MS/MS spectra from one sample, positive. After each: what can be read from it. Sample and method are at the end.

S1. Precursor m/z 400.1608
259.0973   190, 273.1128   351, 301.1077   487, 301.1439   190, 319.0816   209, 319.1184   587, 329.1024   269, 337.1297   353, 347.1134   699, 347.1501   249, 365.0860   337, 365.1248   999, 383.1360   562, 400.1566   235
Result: C18H26NO9+; most likely C18H22O9 as [M+NH4]+. No structure assigned. Estimated probability 0.98. Observed at 3.2 min.
Fragment ions: 259.0973 = C15H15O4+; 273.1128 = C16H17O4+; 301.1077 = C17H17O5+ loss of CH9NO4; 319.0816 = C16H15O7+ loss of C2H11NO2; 319.1184 = C17H19O6+ loss of CH7NO3; 329.1024 = C18H17O6+ loss of H9NO3; 337.1297 = C17H21O7+ loss of CH5NO2; 347.1134 = C18H19O7+ loss of 2 H2O + NH3; 400.1566 = precursor

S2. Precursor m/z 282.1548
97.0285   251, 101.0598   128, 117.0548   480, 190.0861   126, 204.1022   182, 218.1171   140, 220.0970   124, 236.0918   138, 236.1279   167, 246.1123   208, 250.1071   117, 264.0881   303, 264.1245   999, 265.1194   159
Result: Best ion formula, uncertain: C11H24NO7+. The call may need more than this one scan. Observed at 3.1 min.

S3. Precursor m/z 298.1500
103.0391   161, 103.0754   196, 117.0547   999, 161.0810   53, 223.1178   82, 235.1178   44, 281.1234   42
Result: [M+NH4]+ of C11H20O8; best candidate, uncertain: COC(=O)COCCOCCOCCOCC(=O)O. Likely class: Carboxylic acids and derivatives. Estimated probability 0.57. Observed at 3.6 min.
Fragment ions: 103.0391 = C4H7O3+; 103.0754 = C5H11O2+; 117.0547 = C5H9O3+; 161.0810 = C7H13O4+; 223.1178 = C9H19O6+ loss of C2H5NO2; 235.1178 = C10H19O6+ loss of CH5NO2; 281.1234 = C11H21O8+ loss of NH3
Structure candidates for C11H20O8 [M+NH4]+, most likely first: COC(=O)COCCOCCOCCOCC(=O)O: 0.57; not listed: 0.43

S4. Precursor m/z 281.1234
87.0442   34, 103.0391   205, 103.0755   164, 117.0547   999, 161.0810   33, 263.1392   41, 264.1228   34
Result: [M+H]+ of C11H20O8; best candidate, uncertain: COC(=O)COCCOCCOCCOCC(=O)O. Estimated probability 0.51. Observed at 3.5 min.
Fragment ions: 103.0391 = C4H7O3+; 103.0755 = C5H11O2+; 117.0547 = C5H9O3+
Structure candidates for C11H20O8 [M+H]+, most likely first: COC(=O)COCCOCCOCCOCC(=O)O: 0.51; not listed: 0.49

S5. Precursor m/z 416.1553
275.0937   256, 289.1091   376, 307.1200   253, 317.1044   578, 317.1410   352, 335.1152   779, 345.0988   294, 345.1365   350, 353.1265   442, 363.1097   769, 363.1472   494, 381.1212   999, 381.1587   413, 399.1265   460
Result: Composition C18H26NO10+; not identified further. This scan alone may not settle the call. Observed at 3.4 min.

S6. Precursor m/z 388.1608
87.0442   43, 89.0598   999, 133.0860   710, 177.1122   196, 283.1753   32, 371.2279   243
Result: C17H26NO9+; most likely C17H22O9 as [M+NH4]+. No structure assigned. Estimated probability 0.87. Observed at 3.7 min.
Fragment ions: 87.0442 = C4H7O2+; 89.0598 = C4H9O2+; 133.0860 = C6H13O3+; 177.1122 = C8H17O4+

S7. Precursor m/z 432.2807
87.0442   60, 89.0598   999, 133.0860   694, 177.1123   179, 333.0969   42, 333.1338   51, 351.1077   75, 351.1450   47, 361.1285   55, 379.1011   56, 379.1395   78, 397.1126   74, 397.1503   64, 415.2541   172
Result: [M+NH4]+ of C18H38O10; probably Nonaethylene glycol, OCCOCCOCCOCCOCCOCCOCCOCCOCCO or a near isomer. Likely class: Organooxygen compounds. Estimated probability 0.85. Observed at 3.7 min.
Fragment ions: 87.0442 = C4H7O2+; 89.0598 = C4H9O2+; 133.0860 = C6H13O3+; 177.1123 = C8H17O4+; 415.2541 = C18H39O10+ loss of NH3
Structure candidates for C18H38O10 [M+NH4]+, most likely first: Nonaethylene glycol, OCCOCCOCCOCCOCCOCCOCCOCCOCCO: 0.47; not listed: 0.53

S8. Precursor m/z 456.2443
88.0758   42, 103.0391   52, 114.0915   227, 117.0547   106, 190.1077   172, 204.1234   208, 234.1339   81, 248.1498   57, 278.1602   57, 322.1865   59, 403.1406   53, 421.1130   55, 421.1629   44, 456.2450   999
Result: Ranked ion formulas (unconfirmed): C19H38NO11+ 0.88. If C19H38NO11+: assigned ions: 322.1865 C14H28NO7+, 278.1602 C12H24NO6+, 248.1498 C11H22NO5+, 234.1339 C10H20NO5+, 204.1234 C9H18NO4+, 190.1077 C8H16NO4+, 117.0547 C5H9O3+, 103.0391 C4H7O3+. Observed at 3.5 min.

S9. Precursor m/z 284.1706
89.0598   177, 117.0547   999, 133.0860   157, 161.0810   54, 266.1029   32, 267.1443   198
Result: [M+NH4]+ of C11H22O7; best candidate, uncertain: COC(=O)COCCOCCOCCOCCO. Likely class: Carboxylic acids and derivatives. Estimated probability 0.69. Observed at 3.3 min.
Fragment ions: 89.0598 = C4H9O2+; 117.0547 = C5H9O3+; 133.0860 = C6H13O3+; 267.1443 = C11H23O7+ loss of NH3
Structure candidates for C11H22O7 [M+NH4]+, most likely first: COC(=O)COCCOCCOCCOCCO: 0.69; not listed: 0.31

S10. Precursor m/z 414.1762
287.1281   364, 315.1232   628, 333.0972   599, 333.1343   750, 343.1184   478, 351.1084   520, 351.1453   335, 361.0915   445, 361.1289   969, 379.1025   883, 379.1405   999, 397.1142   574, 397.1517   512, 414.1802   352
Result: C19H28NO9+; most likely C19H24O9 as [M+NH4]+. No structure assigned. Estimated probability 0.99. Observed at 3.4 min.
Fragment ions: 287.1281 = C17H19O4+; 315.1232 = C18H19O5+ loss of CH9NO4; 333.0972 = C17H17O7+ loss of C2H11NO2; 333.1343 = C18H21O6+ loss of CH7NO3; 343.1184 = C19H19O6+ loss of H9NO3; 351.1084 = C17H19O8+ loss of C2H9NO; 351.1453 = C18H23O7+ loss of CH5NO2; 361.1289 = C19H21O7+ loss of 2 H2O + NH3; 414.1802 = precursor

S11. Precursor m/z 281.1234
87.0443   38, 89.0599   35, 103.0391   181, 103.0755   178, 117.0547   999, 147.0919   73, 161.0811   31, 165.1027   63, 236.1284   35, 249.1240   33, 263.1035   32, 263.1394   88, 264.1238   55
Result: Tentatively COC(=O)COCCOCCOCCOCC(=O)O or a related isomer (C11H20O8, [M+H]+). Estimated probability 0.51. Observed at 3.4 min.
Fragment ions: 103.0391 = C4H7O3+; 103.0755 = C5H11O2+; 117.0547 = C5H9O3+
Structure candidates for C11H20O8 [M+H]+, most likely first: COC(=O)COCCOCCOCCOCC(=O)O: 0.27; not listed: 0.73

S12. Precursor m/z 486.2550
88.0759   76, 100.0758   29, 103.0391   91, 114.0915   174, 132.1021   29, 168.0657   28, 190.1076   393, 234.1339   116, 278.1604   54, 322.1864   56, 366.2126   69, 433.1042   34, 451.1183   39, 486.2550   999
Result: Ranked ion formulas (unconfirmed): C20H40NO12+ 0.79. If C20H40NO12+: main product ions: 366.2126 C16H32NO8+, 322.1864 C14H28NO7+, 278.1604 C12H24NO6+, 234.1339 C10H20NO5+, 190.1076 C8H16NO4+, 168.0657 C8H10NO3+, 103.0391 C4H7O3+. Observed at 3.2 min.

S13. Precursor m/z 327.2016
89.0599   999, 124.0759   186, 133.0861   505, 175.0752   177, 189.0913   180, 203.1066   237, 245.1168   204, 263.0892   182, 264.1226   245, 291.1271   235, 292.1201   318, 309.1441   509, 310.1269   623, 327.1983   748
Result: By mass alone: 133.0861 C6H13O3+, 124.0759 C7H10NO+, 89.0599 C4H9O2+. Commonly read as 133.0861 (polyethylene glycol unit), 89.0599 (polyethylene glycol unit), though other structures fit. Observed at 3.5 min.

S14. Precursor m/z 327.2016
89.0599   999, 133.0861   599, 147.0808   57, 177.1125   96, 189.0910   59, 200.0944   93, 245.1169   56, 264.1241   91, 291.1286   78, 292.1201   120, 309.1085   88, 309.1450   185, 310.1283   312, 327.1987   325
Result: Tentatively heptaethylene glycol, OCCOCCOCCOCCOCCOCCOCCO or a related isomer (C14H30O8, [M+H]+). Estimated probability 0.67. Observed at 3.2 min.
Fragment ions: 89.0599 = C4H9O2+; 133.0861 = C6H13O3+; 147.0808 = C10H11O+; 177.1125 = C8H17O4+; 327.1987 = precursor
Structure candidates for C14H30O8 [M+H]+, most likely first: heptaethylene glycol, OCCOCCOCCOCCOCCOCCOCCO: 0.13; not listed: 0.87

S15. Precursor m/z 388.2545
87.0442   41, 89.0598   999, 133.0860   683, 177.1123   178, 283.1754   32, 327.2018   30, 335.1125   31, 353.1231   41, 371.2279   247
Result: [M+NH4]+ of C16H34O9, probably Octaethylene glycol, OCCOCCOCCOCCOCCOCCOCCOCCO. Likely class: Organooxygen compounds. Estimated probability 0.90. Observed at 3.5 min.
Fragment ions: 87.0442 = C4H7O2+; 89.0598 = C4H9O2+ from *CCOCCO; 133.0860 = C6H13O3+ from *CCOCCOCCO; 177.1123 = C8H17O4+ from *CCOCCOCCOCCO; 371.2279 = C16H35O9+ loss of NH3
Structure candidates for C16H34O9 [M+NH4]+, most likely first: Octaethylene glycol, OCCOCCOCCOCCOCCOCCOCCOCCO: 0.90; not listed: 0.10

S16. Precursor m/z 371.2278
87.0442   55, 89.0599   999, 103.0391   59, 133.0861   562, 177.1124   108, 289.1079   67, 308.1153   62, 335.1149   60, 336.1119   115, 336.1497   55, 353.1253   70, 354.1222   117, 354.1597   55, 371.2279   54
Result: [M+H]+ of C16H34O9; best candidate, uncertain: Octaethylene glycol, OCCOCCOCCOCCOCCOCCOCCOCCO. Estimated probability 0.64. Observed at 3.6 min.
Fragment ions: 87.0442 = C4H7O2+; 89.0599 = C4H9O2+; 103.0391 = C4H7O3+; 133.0861 = C6H13O3+; 177.1124 = C8H17O4+; 371.2279 = precursor
Structure candidates for C16H34O9 [M+H]+, most likely first: Octaethylene glycol, OCCOCCOCCOCCOCCOCCOCCOCCO: 0.64; not listed: 0.36

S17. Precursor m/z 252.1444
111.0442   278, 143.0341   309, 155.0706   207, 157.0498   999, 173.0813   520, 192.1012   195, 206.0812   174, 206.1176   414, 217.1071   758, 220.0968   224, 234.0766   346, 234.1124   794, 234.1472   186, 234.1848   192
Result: Tentatively bis(2-hydroxyethyl) hexanedioate, O=C(CCCCC(=O)OCCO)OCCO or a related isomer (C10H18O6, [M+NH4]+). Estimated probability 0.50. Observed at 3.7 min.
Fragment ions: 111.0442 = C6H7O2+; 155.0706 = C8H11O3+ loss of C2H11NO3; 157.0498 = C7H9O4+ loss of C3H13NO2; 173.0813 = C8H13O4+ loss of C2H9NO2; 217.1071 = C10H17O5+ loss of H2O + NH3
Structure candidates for C10H18O6 [M+NH4]+, most likely first: bis(2-hydroxyethyl) hexanedioate, O=C(CCCCC(=O)OCCO)OCCO: 0.11; 6-[2-(2-hydroxyethoxy)ethoxy]-6-oxohexanoic acid, O=C(O)CCCCC(=O)OCCOCCO: 0.05; not listed: 0.84

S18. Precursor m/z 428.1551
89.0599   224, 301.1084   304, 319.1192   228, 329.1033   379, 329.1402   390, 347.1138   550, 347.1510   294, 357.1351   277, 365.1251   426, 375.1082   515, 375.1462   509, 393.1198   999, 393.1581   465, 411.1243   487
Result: C19H26NO10+; most likely C19H22O10 as [M+NH4]+. No structure assigned. Estimated probability 0.88. Observed at 3.6 min.
Fragment ions: 89.0599 = C4H9O2+; 301.1084 = C17H17O5+; 329.1033 = C18H17O6+ loss of CH9NO4; 347.1138 = C18H19O7+ loss of CH7NO3; 375.1082 = C19H19O8+ loss of 2 H2O + NH3; 393.1198 = C19H21O9+ loss of H2O + NH3

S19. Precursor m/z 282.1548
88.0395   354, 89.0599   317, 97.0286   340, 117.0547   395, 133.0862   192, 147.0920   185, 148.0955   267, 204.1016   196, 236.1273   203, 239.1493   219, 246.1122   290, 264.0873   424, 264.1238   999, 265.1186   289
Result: Composition C11H24NO7+; not identified further. This scan alone may not settle the call. Observed at 3.0 min.

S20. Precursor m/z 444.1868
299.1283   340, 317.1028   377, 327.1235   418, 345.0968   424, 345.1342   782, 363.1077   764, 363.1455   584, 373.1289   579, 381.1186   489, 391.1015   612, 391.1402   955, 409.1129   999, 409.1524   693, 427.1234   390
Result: C20H30NO10+; most likely C20H26O10 as [M+NH4]+. No structure assigned. Estimated probability 0.95. Observed at 3.6 min.
Fragment ions: 299.1283 = C18H19O4+; 317.1028 = C17H17O6+; 327.1235 = C19H19O5+; 345.0968 = C18H17O7+ loss of C2H13NO3; 345.1342 = C19H21O6+ loss of CH9NO4; 363.1077 = C18H19O8+ loss of C2H11NO2; 363.1455 = C19H23O7+ loss of CH7NO3; 373.1289 = C20H21O7+ loss of H9NO3; 381.1186 = C18H21O9+ loss of C2H9NO; 391.1402 = C20H23O8+ loss of 2 H2O + NH3

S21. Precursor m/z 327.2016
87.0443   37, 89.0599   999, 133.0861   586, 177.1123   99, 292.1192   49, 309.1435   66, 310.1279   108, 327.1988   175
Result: Tentatively heptaethylene glycol, OCCOCCOCCOCCOCCOCCOCCO or a related isomer (C14H30O8, [M+H]+). Estimated probability 0.70. Observed at 3.3 min.
Fragment ions: 89.0599 = C4H9O2+; 133.0861 = C6H13O3+; 177.1123 = C8H17O4+; 327.1988 = precursor
Structure candidates for C14H30O8 [M+H]+, most likely first: heptaethylene glycol, OCCOCCOCCOCCOCCOCCOCCO: 0.14; not listed: 0.86

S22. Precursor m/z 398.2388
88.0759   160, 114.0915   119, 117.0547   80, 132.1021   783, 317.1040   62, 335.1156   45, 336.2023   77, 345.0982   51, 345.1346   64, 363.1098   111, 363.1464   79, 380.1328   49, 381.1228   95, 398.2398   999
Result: Best ion formula, uncertain: C17H36NO9+. Estimated probability 0.67. Observed at 3.3 min.
Fragment ions: 88.0759 = C4H10NO+; 114.0915 = C6H12NO+; 117.0547 = C5H9O3+; 132.1021 = C6H14NO2+; 336.2023 = C15H30NO7+ loss of C2H6O2; 398.2398 = precursor
Structure candidates for C17H35NO9 [M+H]+, most likely first: NCCOCCOCCOCCOCCOCCOCCOCCC(=O)O: 0.29; COC(=O)COCCOCCOCCOCCOCCOCCOCCN: 0.10; not listed: 0.61

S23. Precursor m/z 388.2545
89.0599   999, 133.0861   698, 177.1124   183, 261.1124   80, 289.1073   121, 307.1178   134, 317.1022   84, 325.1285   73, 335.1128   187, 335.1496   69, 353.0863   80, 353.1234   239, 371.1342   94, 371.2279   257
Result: [M+NH4]+ of C16H34O9; best candidate, uncertain: Octaethylene glycol, OCCOCCOCCOCCOCCOCCOCCOCCO. Estimated probability 0.60. Observed at 3.4 min.
Fragment ions: 89.0599 = C4H9O2+; 133.0861 = C6H13O3+; 177.1124 = C8H17O4+; 371.2279 = C16H35O9+ loss of NH3
Structure candidates for C16H34O9 [M+NH4]+, most likely first: Octaethylene glycol, OCCOCCOCCOCCOCCOCCOCCOCCO: 0.60; not listed: 0.40

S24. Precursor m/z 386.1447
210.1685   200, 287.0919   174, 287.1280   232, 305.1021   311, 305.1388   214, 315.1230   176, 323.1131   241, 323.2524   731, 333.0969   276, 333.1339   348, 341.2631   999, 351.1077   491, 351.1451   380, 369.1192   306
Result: C17H24NO9+; most likely C17H20O9 as [M+NH4]+. No structure assigned. Much of the strong signal is not assigned to this ion. Observed at 3.7 min.

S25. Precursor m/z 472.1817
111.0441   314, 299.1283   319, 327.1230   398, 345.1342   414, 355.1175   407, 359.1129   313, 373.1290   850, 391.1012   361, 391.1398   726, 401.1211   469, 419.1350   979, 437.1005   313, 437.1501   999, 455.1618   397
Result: Composition C21H30NO11+; not identified further. Estimated probability 1.00. Observed at 3.7 min.
Fragment ions: 111.0441 = C6H7O2+; 299.1283 = C18H19O4+; 327.1230 = C19H19O5+; 345.1342 = C19H21O6+; 355.1175 = C20H19O6+; 359.1129 = C19H19O7+; 373.1290 = C20H21O7+ loss of CH9NO4; 391.1398 = C20H23O8+ loss of CH7NO3; 419.1350 = C21H23O9+ loss of 2 H2O + NH3

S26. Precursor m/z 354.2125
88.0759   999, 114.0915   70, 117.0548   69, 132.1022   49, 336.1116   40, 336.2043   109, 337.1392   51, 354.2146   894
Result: [M+H]+ of C15H31NO8, probably NCCOCCOCCOCCOCCOCCOCCC(=O)O. Estimated probability 0.72. Observed at 3.0 min.
Fragment ions: 88.0759 = C4H10NO+ from *CCOCCN; 114.0915 = C6H12NO+; 117.0548 = C5H9O3+ from *CCOCCC(=O)O; 132.1022 = C6H14NO2+ from *CCOCCOCCN; 354.2146 = precursor
Structure candidates for C15H31NO8 [M+H]+, most likely first: NCCOCCOCCOCCOCCOCCOCCC(=O)O: 0.72; not listed: 0.28

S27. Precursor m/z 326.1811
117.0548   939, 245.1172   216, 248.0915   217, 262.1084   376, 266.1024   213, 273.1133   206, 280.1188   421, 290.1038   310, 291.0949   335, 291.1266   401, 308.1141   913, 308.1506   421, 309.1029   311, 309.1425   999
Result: Composition C13H28NO8+; not identified further. This scan alone may not settle the call. Observed at 3.5 min.

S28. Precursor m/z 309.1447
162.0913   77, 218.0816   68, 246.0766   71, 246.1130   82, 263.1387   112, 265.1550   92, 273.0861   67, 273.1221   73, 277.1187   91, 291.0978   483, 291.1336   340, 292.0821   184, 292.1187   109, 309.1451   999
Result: Best ion formula, uncertain: C15H21N2O5+. This scan alone may not settle the call. Estimated probability 0.80. Observed at 3.2 min.
Fragment ions: 162.0913 = C10H12NO+; 218.0816 = C12H12NO3+ loss of C3H9NO2; 246.0766 = C13H12NO4+ loss of C2H9NO; 246.1130 = C14H16NO3+ loss of CH5NO2; 263.1387 = C14H19N2O3+ loss of CH2O2; 265.1550 = C14H21N2O3+ loss of CO2; 277.1187 = C14H17N2O4+ loss of CH4O; 291.1336 = C15H19N2O4+ loss of H2O; 292.1187 = C15H18NO5+ loss of NH3; 309.1451 = precursor

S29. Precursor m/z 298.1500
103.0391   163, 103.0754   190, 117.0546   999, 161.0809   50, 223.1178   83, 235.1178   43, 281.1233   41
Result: [M+NH4]+ of C11H20O8; best candidate, uncertain: COC(=O)COCCOCCOCCOCC(=O)O. Likely class: Carboxylic acids and derivatives. Estimated probability 0.57. Observed at 3.4 min.
Fragment ions: 103.0391 = C4H7O3+; 103.0754 = C5H11O2+; 117.0546 = C5H9O3+; 161.0809 = C7H13O4+; 223.1178 = C9H19O6+ loss of C2H5NO2; 235.1178 = C10H19O6+ loss of CH5NO2; 281.1233 = C11H21O8+ loss of NH3
Structure candidates for C11H20O8 [M+NH4]+, most likely first: COC(=O)COCCOCCOCCOCC(=O)O: 0.57; not listed: 0.43

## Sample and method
Source given for the study: environmental samples
Acquired on: Q Exactive
Study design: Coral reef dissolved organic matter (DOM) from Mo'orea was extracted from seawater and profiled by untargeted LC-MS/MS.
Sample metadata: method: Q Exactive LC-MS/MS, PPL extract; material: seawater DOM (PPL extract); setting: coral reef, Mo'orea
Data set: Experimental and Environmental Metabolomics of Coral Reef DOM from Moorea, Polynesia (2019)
